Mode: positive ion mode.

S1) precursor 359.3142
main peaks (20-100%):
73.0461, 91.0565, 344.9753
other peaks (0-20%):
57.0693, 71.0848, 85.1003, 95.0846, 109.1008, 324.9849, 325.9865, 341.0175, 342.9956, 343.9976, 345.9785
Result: Ion formula C21H43O4+; adduct and structure open. Some main peaks are unassigned, so the spectrum may be mixed. It comes off at 3.7 min.

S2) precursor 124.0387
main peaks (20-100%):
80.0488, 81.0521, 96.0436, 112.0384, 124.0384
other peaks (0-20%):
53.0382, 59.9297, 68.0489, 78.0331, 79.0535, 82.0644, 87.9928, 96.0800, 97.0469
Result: Likely formula C6H5NO2 ([M+H]+, ion C6H6NO2+). It comes off at 3.7 min.
Peaks: 53.0382 = C4H5+ (loss of C2HNO2); 68.0489 = C4H6N+ (loss of C2O2); 78.0331 = C5H4N+ (loss of CH2O2); 80.0488 = C5H6N+ (loss of CO2); 96.0436 = C5H6NO+ (loss of CO); 124.0384 = C6H6NO2+ precursor

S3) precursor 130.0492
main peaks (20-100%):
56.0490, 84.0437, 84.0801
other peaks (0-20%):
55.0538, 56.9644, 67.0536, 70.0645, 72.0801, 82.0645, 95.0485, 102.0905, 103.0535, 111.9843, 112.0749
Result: Likely formula C5H7NO3 ([M+H]+, ion C5H8NO3+). It comes off at 3.7 min.

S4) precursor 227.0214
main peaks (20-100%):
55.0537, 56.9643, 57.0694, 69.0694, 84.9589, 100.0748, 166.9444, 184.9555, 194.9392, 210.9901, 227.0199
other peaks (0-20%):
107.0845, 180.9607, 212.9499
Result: Small ions: 69.0694 C5H9+, 57.0694 C4H9+, 55.0537 C4H7+. It comes off at 3.7 min.

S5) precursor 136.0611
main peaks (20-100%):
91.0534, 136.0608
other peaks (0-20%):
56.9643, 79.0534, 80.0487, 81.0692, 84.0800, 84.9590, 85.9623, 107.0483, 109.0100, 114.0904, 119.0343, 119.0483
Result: Ion formula C5H6N5+; adduct and structure open. Some main peaks are unassigned, so the spectrum may be mixed. It comes off at 3.7 min.

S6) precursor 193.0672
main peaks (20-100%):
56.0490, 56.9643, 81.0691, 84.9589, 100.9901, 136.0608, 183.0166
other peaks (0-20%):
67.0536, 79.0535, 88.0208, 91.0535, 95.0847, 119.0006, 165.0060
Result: Small ions: 95.0847 C7H11+, 91.0535 C7H7+, 81.0691 C6H9+, 79.0535 C6H7+, 67.0536 C5H7+, 56.0490 C3H6N+. Often a marker: 91.0535 (benzyl or tropylium); isomers are possible. It comes off at 3.7 min.

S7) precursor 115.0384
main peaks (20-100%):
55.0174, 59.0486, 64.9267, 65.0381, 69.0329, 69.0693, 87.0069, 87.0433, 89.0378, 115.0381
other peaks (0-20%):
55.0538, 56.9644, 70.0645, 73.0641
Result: Precursor loses CO to 87.0433, C2H4 to 87.0069, CH2O2 to 69.0329, C2H4O2 to 55.0174. Small ions: 87.0433 C4H7O2+, 87.0069 C3H3O3+, 69.0329 C4H5O+, 65.0381 C5H5+, 59.0486 C3H7O+, 55.0538 C4H7+, 55.0174 C3H3O+. It comes off at 3.7 min.

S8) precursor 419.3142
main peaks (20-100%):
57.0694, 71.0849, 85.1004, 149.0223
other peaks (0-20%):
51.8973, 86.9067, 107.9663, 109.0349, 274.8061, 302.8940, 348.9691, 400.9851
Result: Tentative formulas, best first: C26H43O4+ 0.73. Top candidate: [M+H]+ of C26H42O4. If C26H43O4+: assigned ions: 149.0223 C8H5O3+, 85.1004 C6H13+, 71.0849 C5H11+, 57.0694 C4H9+. It comes off at 3.7 min.

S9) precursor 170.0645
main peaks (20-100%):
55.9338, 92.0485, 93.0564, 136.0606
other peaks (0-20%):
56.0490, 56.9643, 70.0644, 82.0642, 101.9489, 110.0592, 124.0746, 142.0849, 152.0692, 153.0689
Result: Small ions: 136.0606 C5H6N5+, 110.0592 C6H8NO+, 70.0644 C4H8N+, 56.0490 C3H6N+. Often a marker: 136.0606 (protonated adenine); isomers are possible. It comes off at 3.7 min.

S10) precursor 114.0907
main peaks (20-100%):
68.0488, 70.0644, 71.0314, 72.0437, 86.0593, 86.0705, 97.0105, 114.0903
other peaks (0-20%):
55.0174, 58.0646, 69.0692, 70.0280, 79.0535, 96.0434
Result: Likely formula C6H11NO ([M+H]+, ion C6H12NO+). It comes off at 3.7 min.
Ranked candidates for C6H11NO [M+H]+: Caprolactam, OC1=NCCCCC1: 0.33; 2-imino-4-methylpentanal, CC(C)CC(=N)C=O: 0.05; 2-iminohexanal, CCCCC(=N)C=O: 0.05; something else: 0.57
Peaks: 55.0174 = C3H3O+ (loss of C3H9N); 58.0646 = C3H8N+ (loss of C3H4O); 68.0488 = C4H6N+ (loss of C2H6O); 69.0692 = C5H9+ (loss of CH3NO); 70.0280 = C3H4NO+ (loss of C3H8); 70.0644 = C4H8N+ (loss of C2H4O); 72.0437 = C3H6NO+ (loss of C3H6); 79.0535 = C6H7+ (loss of H2O + NH3); 86.0593 = C4H8NO+ (loss of C2H4); 114.0903 = C6H12NO+ precursor

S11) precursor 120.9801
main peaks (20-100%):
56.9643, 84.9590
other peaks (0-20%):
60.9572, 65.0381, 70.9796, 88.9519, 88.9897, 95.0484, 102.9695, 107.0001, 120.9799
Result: Likely calcium adduct ion: CaCH5O4+. It comes off at 3.7 min.

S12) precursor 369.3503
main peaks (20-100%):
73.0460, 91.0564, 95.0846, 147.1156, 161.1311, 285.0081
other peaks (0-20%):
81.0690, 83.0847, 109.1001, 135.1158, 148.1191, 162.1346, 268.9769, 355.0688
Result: Ion formula C27H45+; adduct and structure open. This scan alone may not settle the call. Some main peaks are unassigned, so the spectrum may be mixed. It comes off at 3.7 min.

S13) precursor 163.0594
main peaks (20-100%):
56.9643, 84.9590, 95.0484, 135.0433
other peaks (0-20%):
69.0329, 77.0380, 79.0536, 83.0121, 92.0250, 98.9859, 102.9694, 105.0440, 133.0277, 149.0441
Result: Best ion formula, uncertain: C6H11O5+. Some main peaks are unassigned, so the spectrum may be mixed. It comes off at 3.7 min.

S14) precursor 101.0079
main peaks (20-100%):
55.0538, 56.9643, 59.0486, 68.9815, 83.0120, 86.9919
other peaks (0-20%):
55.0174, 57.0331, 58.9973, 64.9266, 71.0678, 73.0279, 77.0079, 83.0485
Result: Precursor loses CH4O to 68.9815. It comes off at 3.7 min.

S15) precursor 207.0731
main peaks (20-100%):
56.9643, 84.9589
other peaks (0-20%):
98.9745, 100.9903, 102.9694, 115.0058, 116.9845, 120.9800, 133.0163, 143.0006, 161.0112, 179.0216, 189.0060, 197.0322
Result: Ion formula C8H12N2NaO3+; adduct and structure open. Another ion of the same compound would help confirm this. Some main peaks are unassigned, so the spectrum may be mixed. It comes off at 3.7 min.

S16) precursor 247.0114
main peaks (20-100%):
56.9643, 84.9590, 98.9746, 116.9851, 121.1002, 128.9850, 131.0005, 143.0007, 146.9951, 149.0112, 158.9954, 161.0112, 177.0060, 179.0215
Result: Likely calcium adduct ion: CaC7H11O7+. It comes off at 3.7 min.

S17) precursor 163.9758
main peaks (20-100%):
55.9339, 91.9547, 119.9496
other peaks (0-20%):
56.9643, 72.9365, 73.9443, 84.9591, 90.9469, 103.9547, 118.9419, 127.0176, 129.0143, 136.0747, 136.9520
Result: Reads as inorganic or metal-containing ion. It comes off at 3.7 min.

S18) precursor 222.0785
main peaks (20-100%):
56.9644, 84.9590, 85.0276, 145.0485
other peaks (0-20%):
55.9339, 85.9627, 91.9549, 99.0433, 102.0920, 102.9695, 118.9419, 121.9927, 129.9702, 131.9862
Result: Ion formula C8H16NO4S+; adduct and structure open. This scan alone may not settle the call. It comes off at 3.7 min.
Peaks: 85.0276 = C4H5O2+; 99.0433 = C5H7O2+; 145.0485 = C6H9O4+ (loss of C2H7NS)

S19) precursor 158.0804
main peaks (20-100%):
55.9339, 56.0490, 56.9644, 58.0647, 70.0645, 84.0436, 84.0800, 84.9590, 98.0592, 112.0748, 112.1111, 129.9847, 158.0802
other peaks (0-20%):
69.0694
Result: Best ion formula, uncertain: C7H12NO3+. It comes off at 3.7 min.
Ranked candidates for C7H11NO3 [M+H]+: N-acetylproline, CC(=O)N1CCCC1C(=O)O: 0.20; something else: 0.80
Peaks: 56.0490 = C3H6N+; 58.0647 = C3H8N+; 69.0694 = C5H9+ (loss of C2H3NO3); 70.0645 = C4H8N+ (loss of C3H4O3); 84.0436 = C4H6NO+ (loss of C3H6O2); 84.0800 = C5H10N+ (loss of C2H2O3); 98.0592 = C5H8NO+ (loss of C2H4O2); 112.0748 = C6H10NO+ (loss of CH2O2); 158.0802 = C7H12NO3+ precursor

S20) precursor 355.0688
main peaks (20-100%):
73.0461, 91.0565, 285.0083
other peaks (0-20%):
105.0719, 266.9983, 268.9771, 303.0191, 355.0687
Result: Reads as siloxane background ion. It comes off at 3.7 min.

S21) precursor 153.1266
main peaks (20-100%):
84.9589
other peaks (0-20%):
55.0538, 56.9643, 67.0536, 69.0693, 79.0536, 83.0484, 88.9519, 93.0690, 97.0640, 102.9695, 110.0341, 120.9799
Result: Likely formula C10H16O ([M+H]+, ion C10H17O+). Some main peaks are unassigned, so the spectrum may be mixed. It comes off at 3.7 min.

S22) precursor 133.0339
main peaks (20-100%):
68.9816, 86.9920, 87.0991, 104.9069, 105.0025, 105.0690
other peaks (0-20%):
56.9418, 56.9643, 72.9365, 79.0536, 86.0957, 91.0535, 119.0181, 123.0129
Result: Likely magnesium adduct ion: MgC3H9O4+. It comes off at 3.8 min.

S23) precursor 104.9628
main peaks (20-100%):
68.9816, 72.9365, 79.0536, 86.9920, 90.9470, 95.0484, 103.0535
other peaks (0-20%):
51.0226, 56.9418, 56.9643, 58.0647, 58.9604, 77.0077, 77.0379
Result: Precursor loses CH4O to 72.9365. It comes off at 3.8 min.

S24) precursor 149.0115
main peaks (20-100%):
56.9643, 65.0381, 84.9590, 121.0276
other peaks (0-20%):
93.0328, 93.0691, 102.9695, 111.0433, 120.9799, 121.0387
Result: Precursor loses C2H6O to 102.9695. It comes off at 3.8 min.

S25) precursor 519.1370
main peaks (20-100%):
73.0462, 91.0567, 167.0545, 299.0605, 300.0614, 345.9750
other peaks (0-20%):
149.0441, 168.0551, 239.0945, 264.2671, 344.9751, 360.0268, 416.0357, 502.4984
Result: Reads as siloxane background ion. This scan alone may not settle the call. It comes off at 3.8 min.

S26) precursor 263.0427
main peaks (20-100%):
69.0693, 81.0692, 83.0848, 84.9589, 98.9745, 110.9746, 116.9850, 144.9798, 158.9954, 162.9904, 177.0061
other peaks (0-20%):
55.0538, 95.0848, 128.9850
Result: Likely calcium adduct ion: CaC8H15O7+. It comes off at 3.8 min.

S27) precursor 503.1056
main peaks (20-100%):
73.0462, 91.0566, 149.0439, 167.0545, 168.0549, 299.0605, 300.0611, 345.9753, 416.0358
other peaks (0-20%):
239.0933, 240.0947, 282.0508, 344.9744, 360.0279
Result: Reads as siloxane background ion. It comes off at 3.8 min.

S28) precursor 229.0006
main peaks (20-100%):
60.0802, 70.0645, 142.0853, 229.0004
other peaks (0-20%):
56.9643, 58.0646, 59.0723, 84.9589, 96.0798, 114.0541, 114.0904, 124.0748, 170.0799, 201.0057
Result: Unknown. It comes off at 3.8 min.

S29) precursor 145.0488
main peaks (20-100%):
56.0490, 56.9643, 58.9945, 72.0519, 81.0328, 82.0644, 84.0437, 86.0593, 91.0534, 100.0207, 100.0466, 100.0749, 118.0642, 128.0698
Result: Precursor loses CH2O2 + H2O to 81.0328. Small ions: 91.0534 C7H7+, 84.0437 C4H6NO+, 82.0644 C5H8N+, 81.0328 C5H5O+. Often a marker: 91.0534 (benzyl or tropylium), 84.0437 (glutamate or glutamine fragment); isomers are possible. It comes off at 3.8 min.

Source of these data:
Sample origin: Homo sapiens
Mass spectrometer: Orbitrap Fusion Lumos
Preparation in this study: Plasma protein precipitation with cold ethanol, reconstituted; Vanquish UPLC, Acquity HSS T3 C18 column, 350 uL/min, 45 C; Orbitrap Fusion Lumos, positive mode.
Group: suite 2 material A
Material: plasma (NIST RM 8231 suite)
Method: C18 HSS T3, positive mode
Extract: cold ethanol protein precipitation
Study: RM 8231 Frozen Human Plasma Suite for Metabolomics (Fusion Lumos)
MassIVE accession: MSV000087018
